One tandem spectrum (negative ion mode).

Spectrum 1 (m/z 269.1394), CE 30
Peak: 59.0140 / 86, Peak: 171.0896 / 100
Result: Ion formula probably C14H21O5-. Another ion of the same compound would help confirm this. The spectrum may be mixed. Retention time: 1265 s.

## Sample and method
Sample origin: Caenorhabditis elegans
Mass spectrometer: Thermo Orbitrap ID-X Tribrid
Preparation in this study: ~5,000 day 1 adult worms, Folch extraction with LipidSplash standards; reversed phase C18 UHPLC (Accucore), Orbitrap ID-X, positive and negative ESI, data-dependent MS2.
Method: negative mode lipidomics, C18
Medium: NGM plates with OP50, 51 mM NaCl
Time: day 1 adult
Genotype: osm-8(dr170) mutant
Material: whole worms (day 1 adults)
Project: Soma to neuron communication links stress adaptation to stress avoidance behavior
